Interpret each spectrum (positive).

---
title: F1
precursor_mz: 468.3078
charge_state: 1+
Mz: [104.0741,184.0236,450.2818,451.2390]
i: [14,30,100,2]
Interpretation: Tentative composition C22H47NO7P+. Much of the strong signal is not assigned to this ion. Elutes at 6.3 min.

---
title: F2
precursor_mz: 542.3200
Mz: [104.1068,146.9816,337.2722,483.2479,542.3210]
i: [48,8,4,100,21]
label: ["C5H14NO+","C2H5NaO4P+",null,"C23H41NaO7P+","C26H50NNaO7P+ precursor"]
Interpretation: C26H50NNaO7P+; most likely C26H50NO7P as [M+Na]+. No structure assigned. Class: Glycerophospholipids. Confidence 0.96. Elutes at 6.8 min.

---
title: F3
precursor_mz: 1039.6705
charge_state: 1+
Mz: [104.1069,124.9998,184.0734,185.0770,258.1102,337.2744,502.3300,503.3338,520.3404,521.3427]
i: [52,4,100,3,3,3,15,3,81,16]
label: ["C5H14NO+",null,"C5H15NO4P+",null,null,null,null,null,null,null]
Interpretation: Tentative composition C52H101N2O14P2+. Class: Glycerophospholipids. Confidence 0.84. Elutes at 6.8 min.

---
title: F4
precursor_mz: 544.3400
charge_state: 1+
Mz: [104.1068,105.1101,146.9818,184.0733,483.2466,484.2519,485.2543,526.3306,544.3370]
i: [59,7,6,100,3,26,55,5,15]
label: ["C5H14NO+",null,null,"C5H15NO4P+",null,null,null,"C28H49NO6P+","C28H51NO7P+ precursor"]
Interpretation: Likely the lipid LPC 20:4 (C28H50NO7P, [M+H]+). Confidence 0.75. Elutes at 6.9 min.

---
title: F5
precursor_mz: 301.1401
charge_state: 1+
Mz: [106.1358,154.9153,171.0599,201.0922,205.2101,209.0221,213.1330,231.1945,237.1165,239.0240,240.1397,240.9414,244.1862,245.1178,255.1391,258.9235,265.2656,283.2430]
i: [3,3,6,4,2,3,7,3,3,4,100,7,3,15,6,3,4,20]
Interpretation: Tentative composition C16H22NaO4+. This scan alone may not settle the call. Elutes at 6.9 min.

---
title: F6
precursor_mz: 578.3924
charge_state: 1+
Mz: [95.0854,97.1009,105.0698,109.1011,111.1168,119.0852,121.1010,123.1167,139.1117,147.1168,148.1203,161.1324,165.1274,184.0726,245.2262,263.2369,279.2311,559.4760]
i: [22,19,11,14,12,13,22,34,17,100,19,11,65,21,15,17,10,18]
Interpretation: Fragments with one fitting formula: 165.1274 C11H17O+, 161.1324 C12H17+, 147.1168 C11H15+, 139.1117 C9H15O+, 123.1167 C9H15+, 121.1010 C9H13+, 119.0852 C9H11+, 111.1168 C8H15+, 109.1011 C8H13+, 105.0698 C8H9+, 97.1009 C7H13+, 95.0854 C7H11+. Formula: undetermined. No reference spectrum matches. Elutes at 7.0 min.

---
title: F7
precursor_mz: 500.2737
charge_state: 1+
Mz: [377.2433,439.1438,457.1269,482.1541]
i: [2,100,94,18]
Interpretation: Ion formula C23H44NNaO7P+; adduct and structure open. This scan alone may not settle the call. Much of the strong signal is not assigned to this ion. Elutes at 7.0 min.

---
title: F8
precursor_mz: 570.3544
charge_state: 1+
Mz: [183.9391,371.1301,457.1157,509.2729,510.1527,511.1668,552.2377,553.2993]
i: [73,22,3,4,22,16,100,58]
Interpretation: Ion formula C30H53NO7P+; adduct and structure open. This scan alone may not settle the call. Much of the strong signal is not assigned to this ion. Elutes at 7.1 min.

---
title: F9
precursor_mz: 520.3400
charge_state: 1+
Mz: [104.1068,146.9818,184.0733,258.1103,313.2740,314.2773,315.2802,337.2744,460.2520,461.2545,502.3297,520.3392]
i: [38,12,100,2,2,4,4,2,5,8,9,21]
label: ["C5H14NO+",null,"C5H15NO4P+",null,null,null,null,null,null,null,"C26H49NO6P+","C26H51NO7P+ precursor"]
Interpretation: A weak lead: LPC 18:2, C26H50NO7P, [M+H]+. Confidence 0.53. Elutes at 7.2 min.

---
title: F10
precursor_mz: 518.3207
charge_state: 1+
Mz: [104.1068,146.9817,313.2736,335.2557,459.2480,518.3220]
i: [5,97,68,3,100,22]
label: ["C5H14NO+","C2H5NaO4P+","C19H37O3+",null,"C21H41NaO7P+","C24H50NNaO7P+ precursor"]
Interpretation: A weak lead: LPC 16:0, C24H50NO7P, [M+Na]+. Confidence 0.64. Elutes at 7.3 min.

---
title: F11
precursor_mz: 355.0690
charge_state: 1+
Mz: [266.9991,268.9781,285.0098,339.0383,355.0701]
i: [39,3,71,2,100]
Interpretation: Likely siloxane background ion. Confidence 0.95. Elutes at 7.4 min.

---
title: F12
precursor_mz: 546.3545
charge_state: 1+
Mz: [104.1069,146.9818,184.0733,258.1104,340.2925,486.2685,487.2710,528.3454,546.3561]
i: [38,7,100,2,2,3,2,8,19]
label: ["C5H14NO+",null,"C5H15NO4P+",null,null,null,null,"C28H51NO6P+","C28H53NO7P+ precursor"]
Interpretation: Likely the lipid LPC 20:3 (C28H52NO7P, [M+H]+). Confidence 0.72. Elutes at 7.4 min.

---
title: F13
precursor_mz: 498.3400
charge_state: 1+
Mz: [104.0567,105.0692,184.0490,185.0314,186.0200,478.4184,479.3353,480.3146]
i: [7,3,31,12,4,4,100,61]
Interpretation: Tentative composition C27H48NO7+. This scan alone may not settle the call. Much of the strong signal is not assigned to this ion. Elutes at 7.5 min.

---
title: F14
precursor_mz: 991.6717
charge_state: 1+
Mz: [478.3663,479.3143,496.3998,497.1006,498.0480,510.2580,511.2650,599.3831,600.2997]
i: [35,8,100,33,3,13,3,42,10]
label: [null,null,"C29H54NO5+",null,null,"C19H46NO10P2+",null,"C29H61O8P2+",null]
Interpretation: Ion formula C48H101N2O14P2+; adduct and structure open. This scan alone may not settle the call. Confidence 0.96. Elutes at 7.5 min.

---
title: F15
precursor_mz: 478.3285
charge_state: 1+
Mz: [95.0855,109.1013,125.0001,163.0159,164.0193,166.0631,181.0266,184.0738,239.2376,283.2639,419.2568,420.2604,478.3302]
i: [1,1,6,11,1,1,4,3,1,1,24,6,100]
label: [null,null,"C2H6O4P+","C5H8O4P+",null,"C5H13NO3P+","C5H10O5P+","C5H15NO4P+","C16H31O+","C18H35O2+","C21H40O6P+",null,"C24H49NO6P+ precursor"]
Interpretation: Likely the lipid LPC O-16:2 (C24H48NO6P, [M+H]+). Confidence 0.74. Elutes at 7.5 min.

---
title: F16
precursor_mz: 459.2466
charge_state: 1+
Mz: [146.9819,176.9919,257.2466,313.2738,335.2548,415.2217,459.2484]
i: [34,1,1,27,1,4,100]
label: ["C2H5NaO4P+",null,null,"C19H37O3+",null,"C19H37NaO6P+","C21H41NaO7P+ precursor"]
Interpretation: Tentatively C=COP(=O)(O)OCC(O)COC(=O)CCCCCCCCCCCCCCC or a related isomer (C21H41O7P, [M+Na]+). Class: Glycerophospholipids. Confidence 0.51. Elutes at 7.5 min.
Ranked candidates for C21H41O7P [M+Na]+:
C=COP(=O)(O)OCC(O)COC(=O)CCCCCCCCCCCCCCC (0.25)
CCCCCCCCCCCCCCCC(=O)OCC(O)COP1(=O)OCCO1 (in silico) (0.10)
not listed (0.65)

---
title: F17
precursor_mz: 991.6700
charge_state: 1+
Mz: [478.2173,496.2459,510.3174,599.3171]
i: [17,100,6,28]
label: [null,"C25H39NO7P+",null,null]
Interpretation: Ion formula C48H101N2O14P2+; adduct and structure open. This scan alone may not settle the call. Confidence 0.97. Elutes at 7.6 min.

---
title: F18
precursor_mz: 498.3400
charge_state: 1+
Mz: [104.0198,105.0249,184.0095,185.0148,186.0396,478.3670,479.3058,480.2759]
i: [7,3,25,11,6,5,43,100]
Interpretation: Tentative composition C27H48NO7+. This scan alone may not settle the call. Much of the strong signal is not assigned to this ion. Elutes at 7.6 min.

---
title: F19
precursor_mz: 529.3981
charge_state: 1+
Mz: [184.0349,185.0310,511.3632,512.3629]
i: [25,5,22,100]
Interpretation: Tentative composition C32H53N2O4+. This scan alone may not settle the call. Elutes at 7.7 min.

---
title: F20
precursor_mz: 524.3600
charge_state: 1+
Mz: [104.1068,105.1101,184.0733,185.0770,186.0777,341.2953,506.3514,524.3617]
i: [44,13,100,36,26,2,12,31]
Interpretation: Tentative composition C26H53NO7P+. The selected precursor is its M+2 isotope peak. Confidence 0.80. Elutes at 7.7 min.

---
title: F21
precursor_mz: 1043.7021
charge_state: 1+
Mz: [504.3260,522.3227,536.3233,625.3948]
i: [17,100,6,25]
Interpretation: Ion formula C52H105N2O14P2+; adduct and structure open. This scan alone may not settle the call. Much of the strong signal is not assigned to this ion. Elutes at 7.8 min.

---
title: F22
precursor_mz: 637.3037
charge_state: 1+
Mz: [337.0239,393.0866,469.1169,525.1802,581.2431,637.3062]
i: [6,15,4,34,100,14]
label: ["C11H15O8P2+","C15H23O8P2+",null,"C25H35O8P2+","C29H43O8P2+","C33H51O8P2+ precursor"]
Interpretation: Tentative composition C33H51O8P2+. Another ion of the same compound would help confirm this. Confidence 0.70. Elutes at 8.0 min.

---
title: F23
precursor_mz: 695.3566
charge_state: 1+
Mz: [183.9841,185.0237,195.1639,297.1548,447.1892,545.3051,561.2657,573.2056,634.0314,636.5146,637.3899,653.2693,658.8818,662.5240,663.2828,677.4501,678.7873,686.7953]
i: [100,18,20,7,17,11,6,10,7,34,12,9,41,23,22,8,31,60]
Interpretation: Tentative composition C35H57N2O8P2+. Another ion of the same compound would help confirm this. Much of the strong signal is not assigned to this ion. Elutes at 8.0 min.

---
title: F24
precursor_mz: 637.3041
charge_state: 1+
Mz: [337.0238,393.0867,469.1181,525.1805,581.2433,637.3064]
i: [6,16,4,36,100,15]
label: ["C11H15O8P2+","C15H23O8P2+",null,"C25H35O8P2+","C29H43O8P2+","C33H51O8P2+ precursor"]
Interpretation: Tentative composition C33H51O8P2+. Another ion of the same compound would help confirm this. Confidence 0.72. Elutes at 8.1 min.

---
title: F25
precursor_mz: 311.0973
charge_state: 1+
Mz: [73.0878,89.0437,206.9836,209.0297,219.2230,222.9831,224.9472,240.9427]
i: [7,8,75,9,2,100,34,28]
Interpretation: Likely siloxane background ion. This scan alone may not settle the call. Confidence 0.93. Elutes at 8.2 min.

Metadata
Instrument: LTQ Velos ETD
Run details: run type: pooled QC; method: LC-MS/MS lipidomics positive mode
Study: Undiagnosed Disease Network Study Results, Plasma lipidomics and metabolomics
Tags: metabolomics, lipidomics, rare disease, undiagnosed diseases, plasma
